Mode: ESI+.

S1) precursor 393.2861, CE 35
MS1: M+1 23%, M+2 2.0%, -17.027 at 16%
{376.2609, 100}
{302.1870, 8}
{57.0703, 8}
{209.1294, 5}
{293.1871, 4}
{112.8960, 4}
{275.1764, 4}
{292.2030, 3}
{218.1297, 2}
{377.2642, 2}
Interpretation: Neutral losses: NH3 to 376.2609. [M+NH4]+ of C21H33N3O3; a weak lead is CC(C)(C)C(=O)Nc1cc(NC(=O)C(C)(C)C)cc(NC(=O)C(C)(C)C)c1 or something close to it. Likely class: Benzene and substituted derivatives. It comes off at 356 s.
Structure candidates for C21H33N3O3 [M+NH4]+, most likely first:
0.36 CC(C)(C)C(=O)Nc1cc(NC(=O)C(C)(C)C)cc(NC(=O)C(C)(C)C)c1
0.64 not listed

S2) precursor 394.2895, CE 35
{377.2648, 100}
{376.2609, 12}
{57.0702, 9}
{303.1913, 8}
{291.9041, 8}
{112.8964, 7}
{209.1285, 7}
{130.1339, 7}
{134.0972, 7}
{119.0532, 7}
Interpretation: Neutral losses: NH3 to 377.2648. Tentative composition C21H37N4O3+. What was isolated is the M+1 isotope of that ion. The spectrum may be mixed. It comes off at 360 s.

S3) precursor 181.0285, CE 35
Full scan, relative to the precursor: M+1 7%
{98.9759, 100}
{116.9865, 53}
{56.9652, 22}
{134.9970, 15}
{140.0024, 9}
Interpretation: Reads as inorganic or metal-containing ion. It comes off at 356 s.

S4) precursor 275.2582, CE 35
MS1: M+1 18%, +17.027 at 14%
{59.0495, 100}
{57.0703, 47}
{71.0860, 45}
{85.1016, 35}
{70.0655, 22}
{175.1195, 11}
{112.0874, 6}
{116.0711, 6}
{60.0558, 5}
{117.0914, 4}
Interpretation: Formula: undetermined. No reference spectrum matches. It comes off at 371 s.

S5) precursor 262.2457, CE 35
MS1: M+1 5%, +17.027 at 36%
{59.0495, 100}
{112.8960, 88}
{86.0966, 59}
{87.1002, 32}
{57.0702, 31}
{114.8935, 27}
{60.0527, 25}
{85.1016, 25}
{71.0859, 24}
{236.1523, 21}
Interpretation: Formula: undetermined. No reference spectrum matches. It comes off at 360 s.

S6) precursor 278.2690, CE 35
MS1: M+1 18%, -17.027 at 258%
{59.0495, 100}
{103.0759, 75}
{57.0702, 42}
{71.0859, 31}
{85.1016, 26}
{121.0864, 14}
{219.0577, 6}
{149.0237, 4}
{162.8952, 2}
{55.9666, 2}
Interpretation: Fragment formulas: 103.0759 C5H11O2+, 71.0859 C5H11+, 59.0495 C3H7O+, 57.0702 C4H9+. [M+NH4]+ of C15H32O3; a weak lead is 1-[2-(2-methoxyethoxy)ethoxy]decane, CCCCCCCCCCOCCOCCOC or something close to it. Likely class: Organooxygen compounds. It comes off at 356 s.
Structure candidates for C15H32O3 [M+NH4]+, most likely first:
0.52 1-[2-(2-methoxyethoxy)ethoxy]decane, CCCCCCCCCCOCCOCCOC
0.04 2-(1-decoxypropan-2-yloxy)ethanol, CCCCCCCCCCOCC(C)OCCO
0.44 not listed

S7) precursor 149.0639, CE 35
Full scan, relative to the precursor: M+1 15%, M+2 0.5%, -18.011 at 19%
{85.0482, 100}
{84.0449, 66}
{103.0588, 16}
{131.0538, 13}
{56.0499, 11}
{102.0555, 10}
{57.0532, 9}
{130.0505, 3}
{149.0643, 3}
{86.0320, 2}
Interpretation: Neutral losses: H2O to 131.0538, CH2O2 to 103.0588, CH2O2 + H2O to 85.0482. Ion formula C5H10NO4+; adduct and structure open. What was isolated is the M+1 isotope of that ion. It comes off at 370 s.

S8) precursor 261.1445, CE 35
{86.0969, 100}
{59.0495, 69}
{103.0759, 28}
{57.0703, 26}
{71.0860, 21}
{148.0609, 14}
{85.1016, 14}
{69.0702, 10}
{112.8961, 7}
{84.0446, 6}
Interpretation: C11H21N2O5+; most likely C11H20N2O5 as [M+H]+. No structure assigned. The spectrum may be mixed. It comes off at 359 s.
Structure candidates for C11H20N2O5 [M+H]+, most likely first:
0.15 Isoleucylglutamate, CCC(C)C(N)C(=O)NC(CCC(=O)O)C(=O)O
0.14 Leu-Glu, CC(C)CC(N)C(=O)NC(CCC(=O)O)C(=O)O
0.71 not listed

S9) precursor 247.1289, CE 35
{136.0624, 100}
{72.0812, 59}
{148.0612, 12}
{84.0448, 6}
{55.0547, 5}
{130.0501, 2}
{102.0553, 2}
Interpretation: Tentative composition C10H19N2O5+. This scan alone may not settle the call. The spectrum may be mixed. It comes off at 364 s.

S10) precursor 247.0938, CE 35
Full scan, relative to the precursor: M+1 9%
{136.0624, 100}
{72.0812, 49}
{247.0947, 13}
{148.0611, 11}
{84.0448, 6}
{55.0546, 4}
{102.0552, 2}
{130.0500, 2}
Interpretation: Ion formula C10H11N6O2+; adduct and structure open. This scan alone may not settle the call. It comes off at 365 s.
Structure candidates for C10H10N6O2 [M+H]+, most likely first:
0.08 Nc1ncnc2c1ncn2C1CCC(=O)NC1=O (in silico)
0.04 O=C1CCC(C(=O)Nc2ncnc3nc[nH]c23)N1 (in silico)
0.88 not listed

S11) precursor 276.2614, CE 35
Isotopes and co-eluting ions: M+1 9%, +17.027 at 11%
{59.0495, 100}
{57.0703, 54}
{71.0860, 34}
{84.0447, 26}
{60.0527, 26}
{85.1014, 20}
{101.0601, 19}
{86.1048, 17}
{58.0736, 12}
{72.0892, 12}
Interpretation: C16H35O3+; most likely C16H34O3 as [M+H]+. No structure assigned. What was isolated is the M+1 isotope of that ion. It comes off at 367 s.

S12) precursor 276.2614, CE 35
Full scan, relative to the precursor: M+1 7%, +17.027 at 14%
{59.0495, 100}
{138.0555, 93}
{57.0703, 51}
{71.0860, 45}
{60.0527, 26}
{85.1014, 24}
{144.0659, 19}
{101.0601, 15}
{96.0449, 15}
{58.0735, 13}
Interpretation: C16H35O3+; most likely C16H34O3 as [M+H]+. No structure assigned. What was isolated is the M+1 isotope of that ion. It comes off at 361 s.

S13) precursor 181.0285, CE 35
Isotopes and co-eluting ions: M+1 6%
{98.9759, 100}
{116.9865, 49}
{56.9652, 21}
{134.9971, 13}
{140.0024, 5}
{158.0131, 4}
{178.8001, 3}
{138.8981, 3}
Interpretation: Reads as inorganic or metal-containing ion. It comes off at 362 s.

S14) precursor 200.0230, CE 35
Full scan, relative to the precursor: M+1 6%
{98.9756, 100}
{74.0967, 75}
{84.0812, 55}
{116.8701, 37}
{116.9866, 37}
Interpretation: Reads as inorganic or metal-containing ion. This scan alone may not settle the call. It comes off at 358 s.

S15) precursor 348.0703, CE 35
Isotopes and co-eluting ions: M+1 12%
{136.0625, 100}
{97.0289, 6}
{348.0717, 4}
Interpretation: Main product ions: 136.0625 C5H6N5+, 97.0289 C5H5O2+. [M+H]+ of C10H14N5O7P; a weak lead is adenosine 5'-monophosphate, Nc1ncnc2c1ncn2C1OC(COP(=O)(O)O)C(O)C1O or something close to it. It comes off at 367 s.
Structure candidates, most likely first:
0.43 adenosine 5'-monophosphate, Nc1ncnc2c1ncn2C1OC(COP(=O)(O)O)C(O)C1O as [M+H]+
0.10 2'-Adenylic acid, Nc1ncnc2c1ncn2C1OC(CO)C(O)C1OP(=O)(O)O as [M+H]+
0.04 3'-AMP, Nc1ncnc2c1ncn2C1OC(CO)C(OP(=O)(O)O)C1O as [M+H]+
0.03 Alpha-adenosine monophosphate, Nc1ncnc2ncn(C3OC(COP(=O)(O)O)C(O)C3O)c12 as [M+H]+
0.03 Nc1ncnc2c1ncn2C1OC(CO)C(O[P+](O)(O)O)C1O as [M]+
0.37 not listed

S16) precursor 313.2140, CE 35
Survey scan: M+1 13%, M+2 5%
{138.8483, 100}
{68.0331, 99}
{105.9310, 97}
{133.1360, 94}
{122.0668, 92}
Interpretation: Ion formula C16H34KO3+; adduct and structure open. Another ion of the same compound would help confirm this. Some main peaks are unassigned, so the spectrum may be mixed. It comes off at 360 s.

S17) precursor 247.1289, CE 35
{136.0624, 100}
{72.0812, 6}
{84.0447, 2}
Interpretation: Tentative composition C10H19N2O5+. This scan alone may not settle the call. The spectrum may be mixed. It comes off at 369 s.

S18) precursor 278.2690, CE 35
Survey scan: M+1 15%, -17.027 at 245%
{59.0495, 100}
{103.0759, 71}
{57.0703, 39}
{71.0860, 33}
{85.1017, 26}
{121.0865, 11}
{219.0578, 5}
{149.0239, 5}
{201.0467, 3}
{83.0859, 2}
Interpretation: [M+NH4]+ of C15H32O3; a weak lead is 1-[2-(2-methoxyethoxy)ethoxy]decane, CCCCCCCCCCOCCOCCOC or something close to it. Likely class: Organooxygen compounds. It comes off at 361 s.
Structure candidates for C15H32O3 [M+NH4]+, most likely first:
0.52 1-[2-(2-methoxyethoxy)ethoxy]decane, CCCCCCCCCCOCCOCCOC
0.04 2-(1-decoxypropan-2-yloxy)ethanol, CCCCCCCCCCOCC(C)OCCO
0.44 not listed

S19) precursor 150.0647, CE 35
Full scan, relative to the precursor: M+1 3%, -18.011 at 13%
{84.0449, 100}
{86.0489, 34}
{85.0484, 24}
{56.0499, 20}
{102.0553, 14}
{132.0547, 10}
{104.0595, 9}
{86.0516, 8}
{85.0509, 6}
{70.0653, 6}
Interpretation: Neutral losses: CH2O2 + H2O to 86.0489. Formula: undetermined. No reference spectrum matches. It comes off at 370 s.

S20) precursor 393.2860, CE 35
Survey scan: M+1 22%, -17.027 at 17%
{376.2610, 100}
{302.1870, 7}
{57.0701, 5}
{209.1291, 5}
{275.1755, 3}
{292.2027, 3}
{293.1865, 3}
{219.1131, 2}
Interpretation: Neutral losses: NH3 to 376.2610. [M+NH4]+ of C21H33N3O3; a weak lead is CC(C)(C)C(=O)Nc1cc(NC(=O)C(C)(C)C)cc(NC(=O)C(C)(C)C)c1 or something close to it. It comes off at 372 s.
Structure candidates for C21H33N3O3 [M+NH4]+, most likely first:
0.36 CC(C)(C)C(=O)Nc1cc(NC(=O)C(C)(C)C)cc(NC(=O)C(C)(C)C)c1
0.64 not listed

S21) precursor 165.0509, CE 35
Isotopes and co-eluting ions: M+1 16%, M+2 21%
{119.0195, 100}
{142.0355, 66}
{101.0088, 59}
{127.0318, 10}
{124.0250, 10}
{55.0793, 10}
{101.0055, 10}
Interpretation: Likely magnesium adduct ion: MgC6H9N2O2+. It comes off at 358 s.

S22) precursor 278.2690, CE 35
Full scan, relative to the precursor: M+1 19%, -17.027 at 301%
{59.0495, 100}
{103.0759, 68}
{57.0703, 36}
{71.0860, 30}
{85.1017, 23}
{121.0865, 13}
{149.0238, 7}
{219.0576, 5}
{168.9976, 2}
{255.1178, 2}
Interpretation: Peaks explained: 121.0865 C5H13O3+, 103.0759 C5H11O2+, 85.1017 C6H13+, 71.0860 C5H11+, 59.0495 C3H7O+, 57.0703 C4H9+. [M+NH4]+ of C15H32O3; a weak lead is 1-[2-(2-methoxyethoxy)ethoxy]decane, CCCCCCCCCCOCCOCCOC or something close to it. Likely class: Organooxygen compounds. It comes off at 367 s.
Structure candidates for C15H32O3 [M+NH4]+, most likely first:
0.52 1-[2-(2-methoxyethoxy)ethoxy]decane, CCCCCCCCCCOCCOCCOC
0.04 2-(1-decoxypropan-2-yloxy)ethanol, CCCCCCCCCCOCC(C)OCCO
0.44 not listed

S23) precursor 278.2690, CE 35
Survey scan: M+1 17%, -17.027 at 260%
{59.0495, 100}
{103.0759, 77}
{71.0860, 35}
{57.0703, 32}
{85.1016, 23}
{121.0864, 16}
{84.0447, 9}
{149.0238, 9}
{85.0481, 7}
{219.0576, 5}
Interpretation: [M+NH4]+ of C15H32O3; a weak lead is 1-[2-(2-methoxyethoxy)ethoxy]decane, CCCCCCCCCCOCCOCCOC or something close to it. Likely class: Organooxygen compounds. It comes off at 372 s.
Structure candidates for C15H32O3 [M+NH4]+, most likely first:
0.52 1-[2-(2-methoxyethoxy)ethoxy]decane, CCCCCCCCCCOCCOCCOC
0.04 2-(1-decoxypropan-2-yloxy)ethanol, CCCCCCCCCCOCC(C)OCCO
0.44 not listed

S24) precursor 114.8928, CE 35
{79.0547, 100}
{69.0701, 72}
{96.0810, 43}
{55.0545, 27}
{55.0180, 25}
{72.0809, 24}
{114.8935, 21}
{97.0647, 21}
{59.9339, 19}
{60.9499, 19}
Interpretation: Formula: undetermined. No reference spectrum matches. The spectrum may be mixed. It comes off at 356 s.

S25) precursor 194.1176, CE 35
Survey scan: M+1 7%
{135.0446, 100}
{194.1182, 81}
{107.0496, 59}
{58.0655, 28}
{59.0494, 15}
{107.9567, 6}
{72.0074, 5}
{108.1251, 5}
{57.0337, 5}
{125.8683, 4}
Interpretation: Neutral losses: C3H9N to 135.0446. Assigned ions: 135.0446 C8H7O2+, 107.0496 C7H7O+, 59.0494 C3H7O+, 58.0655 C3H8N+. C11H16NO2+; most likely C11H16NO2 as [M]+. No structure assigned. It comes off at 358 s.
Structure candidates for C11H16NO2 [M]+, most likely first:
0.55 (4-carboxyphenyl)methyl-trimethylazanium, C[N+](C)(C)Cc1ccc(C(=O)O)cc1
0.06 (3-carboxyphenyl)methyl-trimethylazanium, C[N+](C)(C)Cc1cccc(C(=O)O)c1
0.39 not listed

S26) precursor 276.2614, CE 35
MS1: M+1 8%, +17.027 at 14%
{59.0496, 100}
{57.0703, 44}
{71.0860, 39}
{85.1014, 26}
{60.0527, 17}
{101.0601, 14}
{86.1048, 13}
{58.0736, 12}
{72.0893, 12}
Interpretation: C16H35O3+; most likely C16H34O3 as [M+H]+. No structure assigned. What was isolated is the M+1 isotope of that ion. It comes off at 356 s.

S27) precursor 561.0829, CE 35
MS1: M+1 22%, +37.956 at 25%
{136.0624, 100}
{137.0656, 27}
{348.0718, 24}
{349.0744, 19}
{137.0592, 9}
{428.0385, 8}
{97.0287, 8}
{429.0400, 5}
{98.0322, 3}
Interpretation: [M+H]+ of C15H23N5O14P2: Adenosine 5'-diphosphoribose, Nc1ncnc2c1ncn2C1OC(COP(=O)(O)OP(=O)(O)OCC(O)C(O)C(O)C=O)C(O)C1O, or an isomer much like it. What was isolated is the M+1 isotope of that ion. It comes off at 367 s.

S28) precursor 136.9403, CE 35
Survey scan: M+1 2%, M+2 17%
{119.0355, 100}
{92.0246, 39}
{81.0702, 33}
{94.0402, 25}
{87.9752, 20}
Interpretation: Formula: undetermined. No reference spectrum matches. It comes off at 361 s.

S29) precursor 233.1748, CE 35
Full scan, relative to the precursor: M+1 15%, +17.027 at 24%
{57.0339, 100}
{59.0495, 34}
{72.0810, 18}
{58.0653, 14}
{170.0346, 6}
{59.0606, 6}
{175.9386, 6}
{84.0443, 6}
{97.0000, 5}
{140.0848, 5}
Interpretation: Ion formula C12H25O4+; adduct and structure open. This scan alone may not settle the call. It comes off at 369 s.
Structure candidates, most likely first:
0.06 3-[3-(3-prop-2-enoxypropoxy)propoxy]propan-1-ol, C=CCOCCCOCCCOCCCO as [M+H]+
0.06 Tetrapropylene glycol, CC(O)COC(C)COC(C)COC(C)CO as [M+H-H2O]+
0.04 CC=COC(C)COCC(C)OCC(C)O as [M+H]+ (in silico)
0.84 not listed

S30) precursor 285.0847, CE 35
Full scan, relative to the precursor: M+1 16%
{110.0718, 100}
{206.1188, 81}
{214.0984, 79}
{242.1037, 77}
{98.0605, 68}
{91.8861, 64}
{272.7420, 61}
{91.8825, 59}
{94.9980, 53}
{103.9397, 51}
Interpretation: Ion formula C10H18KN2O5+; adduct and structure open. Another ion of the same compound would help confirm this. It comes off at 367 s.

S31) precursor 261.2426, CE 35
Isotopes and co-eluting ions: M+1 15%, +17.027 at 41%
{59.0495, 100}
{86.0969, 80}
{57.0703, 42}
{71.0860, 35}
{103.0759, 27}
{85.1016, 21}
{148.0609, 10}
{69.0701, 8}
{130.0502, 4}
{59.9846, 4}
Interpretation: Formula: undetermined. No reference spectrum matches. It comes off at 361 s.

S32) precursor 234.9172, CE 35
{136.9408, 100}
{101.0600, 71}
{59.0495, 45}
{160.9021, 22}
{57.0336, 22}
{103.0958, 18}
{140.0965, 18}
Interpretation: Neutral losses: H3PO4 to 136.9408. Formula: undetermined. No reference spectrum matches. It comes off at 358 s.

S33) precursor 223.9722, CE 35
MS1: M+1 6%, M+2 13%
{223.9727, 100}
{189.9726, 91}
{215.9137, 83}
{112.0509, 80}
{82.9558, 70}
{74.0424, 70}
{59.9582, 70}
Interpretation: Reads as inorganic or metal-containing ion. It comes off at 368 s.

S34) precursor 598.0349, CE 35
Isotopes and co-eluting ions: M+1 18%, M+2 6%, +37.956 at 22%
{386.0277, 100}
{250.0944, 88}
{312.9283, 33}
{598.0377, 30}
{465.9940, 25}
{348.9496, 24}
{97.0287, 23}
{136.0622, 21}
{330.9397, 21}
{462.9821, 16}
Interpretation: Neutral losses: C5H8O4 to 465.9940. Tentative composition C15H23KN5O14P2+. It comes off at 367 s.
Structure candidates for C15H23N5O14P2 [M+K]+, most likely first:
0.10 Adenosine 5'-diphosphoribose, Nc1ncnc2c1ncn2C1OC(COP(=O)(O)OP(=O)(O)OCC2OC(O)C(O)C2O)C(O)C1O
0.90 not listed

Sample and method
Organism: Vibrio cholerae
Mass spectrometer: Thermo Fusion Orbitrap
Run details: material: bacterial cells; strain: N16961 background; method: hilic pos; sample source: Bacterial origin; factor: mutanat
Data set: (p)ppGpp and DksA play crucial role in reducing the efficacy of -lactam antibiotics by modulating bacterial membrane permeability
